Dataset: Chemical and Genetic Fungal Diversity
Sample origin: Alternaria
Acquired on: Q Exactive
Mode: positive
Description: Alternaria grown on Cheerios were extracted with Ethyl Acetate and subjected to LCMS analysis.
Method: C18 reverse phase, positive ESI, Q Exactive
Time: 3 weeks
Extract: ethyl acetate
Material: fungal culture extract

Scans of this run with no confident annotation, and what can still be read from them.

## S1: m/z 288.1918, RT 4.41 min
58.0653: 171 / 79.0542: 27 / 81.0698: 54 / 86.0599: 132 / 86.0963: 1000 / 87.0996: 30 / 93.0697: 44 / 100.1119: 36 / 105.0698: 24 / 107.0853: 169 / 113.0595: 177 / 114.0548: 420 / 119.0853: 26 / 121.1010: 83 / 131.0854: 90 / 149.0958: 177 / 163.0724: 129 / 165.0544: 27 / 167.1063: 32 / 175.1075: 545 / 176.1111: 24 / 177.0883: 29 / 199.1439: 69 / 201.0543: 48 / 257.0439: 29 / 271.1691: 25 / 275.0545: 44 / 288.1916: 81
Best ion formula, uncertain: C13H26N3O4+.
Fragment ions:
58.0653 = C3H8N+
81.0698 = C6H9+
86.0599 = C4H8NO+
86.0963 = C5H12N+
93.0697 = C7H9+ (loss of C6H17N3O4)
107.0853 = C8H11+ (loss of C5H15N3O4)
113.0595 = C6H9O2+ (loss of C7H17N3O2)
114.0548 = C5H8NO2+ (loss of C8H18N2O2)
121.1010 = C9H13+ (loss of C4H13N3O4)
131.0854 = C10H11+ (loss of C3H15N3O4)
149.0958 = C10H13O+ (loss of C3H13N3O3)
175.1075 = C7H15N2O3+ (loss of C6H11NO)
199.1439 = C10H19N2O2+ (loss of C3H7NO2)
288.1916 = precursor

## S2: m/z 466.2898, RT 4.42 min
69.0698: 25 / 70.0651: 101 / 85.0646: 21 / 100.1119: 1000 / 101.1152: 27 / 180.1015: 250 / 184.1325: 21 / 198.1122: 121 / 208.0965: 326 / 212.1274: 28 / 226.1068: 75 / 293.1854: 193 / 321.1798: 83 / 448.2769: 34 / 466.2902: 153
Best ion formula, uncertain: C24H40N3O6+.
Fragment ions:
70.0651 = C4H8N+
100.1119 = C6H14N+
180.1015 = C10H14NO2+
198.1122 = C10H16NO3+
208.0965 = C11H14NO3+
226.1068 = C11H16NO4+
293.1854 = C16H25N2O3+ (loss of C8H15NO3)
321.1798 = C17H25N2O4+ (loss of C7H15NO2)
466.2902 = precursor

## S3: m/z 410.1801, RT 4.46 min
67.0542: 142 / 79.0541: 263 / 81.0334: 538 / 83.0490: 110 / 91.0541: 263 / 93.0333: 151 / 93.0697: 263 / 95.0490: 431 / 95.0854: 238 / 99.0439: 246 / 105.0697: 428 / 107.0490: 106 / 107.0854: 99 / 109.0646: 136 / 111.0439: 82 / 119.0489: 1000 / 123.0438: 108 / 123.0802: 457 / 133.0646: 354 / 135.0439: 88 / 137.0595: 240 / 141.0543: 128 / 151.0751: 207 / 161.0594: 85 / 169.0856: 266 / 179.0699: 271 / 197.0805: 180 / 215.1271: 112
Best ion formula, uncertain: C20H28NO8+.
Ranked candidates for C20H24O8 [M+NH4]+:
Vermiculine, CC(=O)CC1CCC(=O)C=CC(=O)OC(CC(C)=O)CCC(=O)C=CC(=O)O1 (0.21)
Vermiculinic acid, CC(=O)C=CCCC(=O)C=CC(=O)OC(CCC(=O)C=CC(=O)O)CC(C)=O (0.13)
something else (0.66)
Fragment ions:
67.0542 = C5H7+
79.0541 = C6H7+
81.0334 = C5H5O+
83.0490 = C5H7O+
91.0541 = C7H7+
93.0333 = C6H5O+
93.0697 = C7H9+
95.0490 = C6H7O+
95.0854 = C7H11+
99.0439 = C5H7O2+
105.0697 = C8H9+
107.0490 = C7H7O+
107.0854 = C8H11+
109.0646 = C7H9O+
111.0439 = C6H7O2+
119.0489 = C8H7O+
123.0438 = C7H7O2+
123.0802 = C8H11O+
133.0646 = C9H9O+
135.0439 = C8H7O2+
137.0595 = C8H9O2+
141.0543 = C7H9O3+
151.0751 = C9H11O2+
161.0594 = C10H9O2+
169.0856 = C9H13O3+
179.0699 = C10H11O3+
197.0805 = C10H13O4+
215.1271 = C11H19O4+ (loss of C9H9NO4)

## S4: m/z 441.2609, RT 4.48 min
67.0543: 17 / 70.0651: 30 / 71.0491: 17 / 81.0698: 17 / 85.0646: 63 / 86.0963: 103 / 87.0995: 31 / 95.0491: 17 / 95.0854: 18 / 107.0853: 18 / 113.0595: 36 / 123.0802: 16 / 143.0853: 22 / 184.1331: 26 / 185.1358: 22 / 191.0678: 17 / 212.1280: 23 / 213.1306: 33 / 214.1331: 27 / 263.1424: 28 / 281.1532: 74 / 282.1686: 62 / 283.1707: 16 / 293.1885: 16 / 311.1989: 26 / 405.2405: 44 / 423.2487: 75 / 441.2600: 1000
Neutral losses: 2 H2O to 405.2405. Small ions: 143.0853 C11H11+, 123.0802 C8H11O+, 113.0595 C6H9O2+, 107.0853 C8H11+, 95.0854 C7H11+, 95.0491 C6H7O+, 86.0963 C5H12N+, 85.0646 C5H9O+, 81.0698 C6H9+, 71.0491 C4H7O+, 70.0651 C4H8N+, 67.0543 C5H7+. Commonly read as 86.0963 (leucine or isoleucine immonium), 70.0651 (proline immonium), though other structures fit.

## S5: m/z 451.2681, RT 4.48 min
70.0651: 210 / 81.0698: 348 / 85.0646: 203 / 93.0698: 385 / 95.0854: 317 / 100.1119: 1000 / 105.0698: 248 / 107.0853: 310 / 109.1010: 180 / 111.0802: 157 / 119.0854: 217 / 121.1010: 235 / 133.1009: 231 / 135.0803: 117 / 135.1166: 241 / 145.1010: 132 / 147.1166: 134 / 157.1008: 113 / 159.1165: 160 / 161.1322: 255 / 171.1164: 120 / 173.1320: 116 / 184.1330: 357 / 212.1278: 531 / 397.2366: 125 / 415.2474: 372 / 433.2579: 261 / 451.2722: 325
Tentative formulas, best first: C26H35N4O3+ (score 0.13, explains 100%). Neutral losses: H2O to 433.2579, 2 H2O to 415.2474, 3 H2O to 397.2366. Small ions: 173.1320 C13H17+, 171.1164 C13H15+, 161.1322 C12H17+, 159.1165 C12H15+, 157.1008 C12H13+, 147.1166 C11H15+, 145.1010 C11H13+, 135.1166 C10H15+, 135.0803 C9H11O+, 133.1009 C10H13+, 121.1010 C9H13+, 119.0854 C9H11+, 111.0802 C7H11O+, 109.1010 C8H13+, 107.0853 C8H11+, 105.0698 C8H9+, 100.1119 C6H14N+, 95.0854 C7H11+, 93.0698 C7H9+, 85.0646 C5H9O+, 81.0698 C6H9+, 70.0651 C4H8N+. Commonly read as 70.0651 (proline immonium), though other structures fit.

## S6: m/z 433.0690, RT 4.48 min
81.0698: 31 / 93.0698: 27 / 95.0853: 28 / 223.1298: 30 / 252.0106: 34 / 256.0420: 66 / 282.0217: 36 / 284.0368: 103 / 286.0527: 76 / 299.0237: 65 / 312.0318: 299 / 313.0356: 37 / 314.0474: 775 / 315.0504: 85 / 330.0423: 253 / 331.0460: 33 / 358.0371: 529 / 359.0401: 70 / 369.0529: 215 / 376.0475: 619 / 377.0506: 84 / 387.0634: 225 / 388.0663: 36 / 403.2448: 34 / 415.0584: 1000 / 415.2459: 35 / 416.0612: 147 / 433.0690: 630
Likely iron adduct ion: FeC18H21N2O7+.

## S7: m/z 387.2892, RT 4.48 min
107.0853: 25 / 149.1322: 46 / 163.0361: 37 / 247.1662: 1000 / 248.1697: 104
Best ion formula, uncertain: C25H39O3+. This scan alone may not settle the call.

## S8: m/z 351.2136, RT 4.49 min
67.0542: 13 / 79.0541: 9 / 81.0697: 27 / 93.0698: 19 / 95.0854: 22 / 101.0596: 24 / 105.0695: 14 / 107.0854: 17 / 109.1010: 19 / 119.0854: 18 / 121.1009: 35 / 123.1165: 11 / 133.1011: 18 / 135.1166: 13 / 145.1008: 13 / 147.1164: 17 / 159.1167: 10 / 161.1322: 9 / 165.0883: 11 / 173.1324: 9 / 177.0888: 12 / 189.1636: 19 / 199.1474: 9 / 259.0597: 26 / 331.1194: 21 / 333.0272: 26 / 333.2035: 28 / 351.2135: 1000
Likely formula C18H32O5 ([M+Na]+, ion C18H32NaO5+). This scan alone may not settle the call.
Fragment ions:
67.0542 = C5H7+
79.0541 = C6H7+
81.0697 = C6H9+
93.0698 = C7H9+
95.0854 = C7H11+
101.0596 = C5H9O2+
105.0695 = C8H9+
107.0854 = C8H11+
109.1010 = C8H13+
119.0854 = C9H11+
121.1009 = C9H13+
123.1165 = C9H15+
133.1011 = C10H13+
135.1166 = C10H15+
145.1008 = C11H13+
147.1164 = C11H15+
159.1167 = C12H15+ (loss of C6H17NaO5)
161.1322 = C12H17+ (loss of C6H15NaO5)
165.0883 = C8H14NaO2+ (loss of C10H18O3)
173.1324 = C13H17+ (loss of C5H15NaO5)
177.0888 = C9H14NaO2+ (loss of C9H18O3)
189.1636 = C14H21+ (loss of C4H11NaO5)
199.1474 = C15H19+ (loss of C3H13NaO5)
333.2035 = C18H30NaO4+ (loss of H2O)
351.2135 = precursor

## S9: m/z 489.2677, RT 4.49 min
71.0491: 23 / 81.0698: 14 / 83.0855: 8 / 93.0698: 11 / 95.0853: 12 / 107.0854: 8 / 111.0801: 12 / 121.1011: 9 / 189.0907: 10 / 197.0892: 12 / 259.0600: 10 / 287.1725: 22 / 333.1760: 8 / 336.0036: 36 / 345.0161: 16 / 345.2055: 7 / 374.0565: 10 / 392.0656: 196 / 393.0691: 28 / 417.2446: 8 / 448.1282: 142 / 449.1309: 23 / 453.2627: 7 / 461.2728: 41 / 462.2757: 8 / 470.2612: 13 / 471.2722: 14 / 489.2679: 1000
Best ion formula, uncertain: C24H41O10+. Another ion of the same compound would help confirm this.

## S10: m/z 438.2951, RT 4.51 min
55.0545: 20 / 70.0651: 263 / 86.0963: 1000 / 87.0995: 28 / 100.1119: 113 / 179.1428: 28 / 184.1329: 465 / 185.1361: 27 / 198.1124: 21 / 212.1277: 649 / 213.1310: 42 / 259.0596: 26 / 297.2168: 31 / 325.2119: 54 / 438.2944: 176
Likely formula C23H39N3O5 ([M+H]+, ion C23H40N3O5+). Likely class: Peptidomimetics.
Fragment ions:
70.0651 = C4H8N+
86.0963 = C5H12N+
100.1119 = C6H14N+
184.1329 = C10H18NO2+
212.1277 = C11H18NO3+
325.2119 = C17H29N2O4+ (loss of C6H11NO)
438.2944 = precursor

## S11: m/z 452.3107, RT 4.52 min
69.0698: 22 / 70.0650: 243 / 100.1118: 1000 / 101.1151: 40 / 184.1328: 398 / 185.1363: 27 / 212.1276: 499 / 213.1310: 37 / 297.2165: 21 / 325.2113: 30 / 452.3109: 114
Best ion formula, uncertain: C24H42N3O5+.
Fragment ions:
70.0650 = C4H8N+
100.1118 = C6H14N+
184.1328 = C10H18NO2+
212.1276 = C11H18NO3+
452.3109 = precursor

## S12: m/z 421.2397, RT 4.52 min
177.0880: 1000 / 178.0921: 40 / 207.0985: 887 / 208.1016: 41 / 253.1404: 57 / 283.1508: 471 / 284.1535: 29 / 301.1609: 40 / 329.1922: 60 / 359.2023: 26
[M+H]+ of C16H32N6O7, probably COCOCN(COC)c1nc(N(COC)COC)nc(N(COC)COC)n1. Likely class: Organonitrogen compounds.
Ranked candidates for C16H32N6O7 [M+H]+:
COCOCN(COC)c1nc(N(COC)COC)nc(N(COC)COC)n1 (0.76)
something else (0.24)
Fragment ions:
177.0880 = C7H9N6+
207.0985 = C8H11N6O+
301.1609 = C11H21N6O4+ (loss of C5H12O3)
329.1922 = C13H25N6O4+ (loss of C3H8O3)

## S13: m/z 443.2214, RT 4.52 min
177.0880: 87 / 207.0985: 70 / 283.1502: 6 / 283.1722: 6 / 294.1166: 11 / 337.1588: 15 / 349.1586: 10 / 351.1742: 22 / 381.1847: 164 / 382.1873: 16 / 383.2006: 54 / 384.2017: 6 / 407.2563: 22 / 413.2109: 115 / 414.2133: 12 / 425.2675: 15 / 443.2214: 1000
Tentatively COCOCN(COC)c1nc(N(COC)COC)nc(N(COC)COC)n1 or a related isomer (C16H32N6O7, [M+Na]+).
Ranked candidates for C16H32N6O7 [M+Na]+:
COCOCN(COC)c1nc(N(COC)COC)nc(N(COC)COC)n1 (0.20)
COCN(COC)c1nc(N(COC)COC)nc(N(COC)COCCO)n1 (in silico) (0.04)
something else (0.76)
Fragment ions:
294.1166 = C10H17N5NaO4+ (loss of C6H15NO3)
337.1588 = C12H22N6NaO4+ (loss of C4H10O3)
351.1742 = C13H24N6NaO4+ (loss of C3H8O3)
381.1847 = C14H26N6NaO5+ (loss of C2H6O2)
383.2006 = C14H28N6NaO5+ (loss of C2H4O2)
413.2109 = C15H30N6NaO6+ (loss of CH2O)
443.2214 = precursor

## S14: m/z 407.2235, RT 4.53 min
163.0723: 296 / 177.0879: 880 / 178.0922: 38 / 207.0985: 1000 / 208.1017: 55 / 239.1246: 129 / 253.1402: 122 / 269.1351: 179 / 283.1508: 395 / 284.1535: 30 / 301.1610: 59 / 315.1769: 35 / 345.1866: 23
Likely formula C15H30N6O7 ([M+H]+, ion C15H31N6O7+).
Ranked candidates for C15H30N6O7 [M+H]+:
COCOCN(COC)c1nc(N(CO)COC)nc(N(COC)COC)n1 (0.49)
something else (0.51)
Fragment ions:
163.0723 = C6H7N6+
177.0879 = C7H9N6+
207.0985 = C8H11N6O+
301.1610 = C11H21N6O4+ (loss of C4H10O3)

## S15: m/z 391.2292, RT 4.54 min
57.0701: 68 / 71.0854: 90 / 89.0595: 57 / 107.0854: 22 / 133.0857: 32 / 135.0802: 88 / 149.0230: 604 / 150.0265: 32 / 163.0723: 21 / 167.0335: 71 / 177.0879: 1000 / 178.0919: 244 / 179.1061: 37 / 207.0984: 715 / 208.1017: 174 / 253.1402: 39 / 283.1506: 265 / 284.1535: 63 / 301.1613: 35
[M+H]+ of C15H30N6O6, probably Hexa(methoxymethyl)melamine, COCN(COC)c1nc(N(COC)COC)nc(N(COC)COC)n1.
Ranked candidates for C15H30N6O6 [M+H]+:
Hexa(methoxymethyl)melamine, COCN(COC)c1nc(N(COC)COC)nc(N(COC)COC)n1 (0.76)
something else (0.24)
Fragment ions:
57.0701 = C4H9+
71.0854 = C5H11+
89.0595 = C4H9O2+
135.0802 = C9H11O+
149.0230 = C8H5O3+
167.0335 = C8H7O4+
177.0879 = C7H9N6+
207.0984 = C8H11N6O+ (loss of C7H20O5)

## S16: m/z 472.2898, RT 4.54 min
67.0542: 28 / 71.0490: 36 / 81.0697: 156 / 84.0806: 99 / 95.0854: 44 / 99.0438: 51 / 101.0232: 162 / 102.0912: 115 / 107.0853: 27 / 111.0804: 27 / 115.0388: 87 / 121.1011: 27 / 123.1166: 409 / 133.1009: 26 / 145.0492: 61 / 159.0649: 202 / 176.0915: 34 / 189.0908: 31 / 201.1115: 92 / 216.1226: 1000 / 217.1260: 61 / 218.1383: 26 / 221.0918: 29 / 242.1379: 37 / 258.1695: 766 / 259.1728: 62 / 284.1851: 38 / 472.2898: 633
Best ion formula, uncertain: C24H42NO8+. This scan alone may not settle the call.
Fragment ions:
81.0697 = C6H9+
84.0806 = C5H10N+
95.0854 = C7H11+
99.0438 = C5H7O2+
101.0232 = C4H5O3+
102.0912 = C5H12NO+
115.0388 = C5H7O3+
123.1166 = C9H15+
145.0492 = C6H9O4+
159.0649 = C7H11O4+
201.1115 = C10H17O4+
216.1226 = C10H18NO4+
258.1695 = C13H24NO4+
472.2898 = precursor

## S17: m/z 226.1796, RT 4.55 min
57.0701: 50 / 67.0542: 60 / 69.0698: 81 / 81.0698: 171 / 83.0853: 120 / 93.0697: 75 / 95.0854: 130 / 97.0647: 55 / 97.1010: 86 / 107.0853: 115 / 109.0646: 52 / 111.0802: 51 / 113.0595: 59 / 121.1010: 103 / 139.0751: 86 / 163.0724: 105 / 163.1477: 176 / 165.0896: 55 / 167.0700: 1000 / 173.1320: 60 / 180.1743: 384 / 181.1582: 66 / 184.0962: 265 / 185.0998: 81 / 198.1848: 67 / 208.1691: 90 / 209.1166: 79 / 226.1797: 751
Composition C13H24NO2+; not identified further.

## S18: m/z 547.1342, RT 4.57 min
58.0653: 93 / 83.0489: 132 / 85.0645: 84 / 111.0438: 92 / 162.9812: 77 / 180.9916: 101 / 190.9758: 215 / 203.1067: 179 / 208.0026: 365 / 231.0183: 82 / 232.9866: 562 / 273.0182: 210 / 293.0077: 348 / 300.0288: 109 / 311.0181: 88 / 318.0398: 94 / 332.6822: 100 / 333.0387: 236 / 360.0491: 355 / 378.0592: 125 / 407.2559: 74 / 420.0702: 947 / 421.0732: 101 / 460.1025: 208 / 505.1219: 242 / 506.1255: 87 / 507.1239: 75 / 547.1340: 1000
Small ions: 111.0438 C6H7O2+, 85.0645 C5H9O+, 83.0489 C5H7O+, 58.0653 C3H8N+.

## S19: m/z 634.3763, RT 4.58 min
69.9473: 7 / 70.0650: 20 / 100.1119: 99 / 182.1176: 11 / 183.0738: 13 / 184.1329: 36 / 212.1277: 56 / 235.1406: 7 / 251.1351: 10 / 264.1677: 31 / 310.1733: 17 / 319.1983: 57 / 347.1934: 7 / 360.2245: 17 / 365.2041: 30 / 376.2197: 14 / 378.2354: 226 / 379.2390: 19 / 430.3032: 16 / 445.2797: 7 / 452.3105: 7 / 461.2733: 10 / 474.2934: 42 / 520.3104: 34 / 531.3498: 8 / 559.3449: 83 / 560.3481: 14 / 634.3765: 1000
Likely formula C30H53N5O8 ([M+Na]+, ion C30H53N5NaO8+).
Fragment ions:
70.0650 = C4H8N+
100.1119 = C6H14N+
182.1176 = C10H16NO2+
183.0738 = C6H12N2NaO3+
184.1329 = C10H18NO2+
212.1277 = C11H18NO3+
264.1677 = C12H23N3NaO2+
310.1733 = C13H25N3NaO4+
319.1983 = C16H28N2NaO3+
365.2041 = C17H30N2NaO5+
474.2934 = C24H41N3NaO5+ (loss of C6H12N2O3)
559.3449 = C28H48N4NaO6+ (loss of C2H5NO2)
634.3765 = precursor
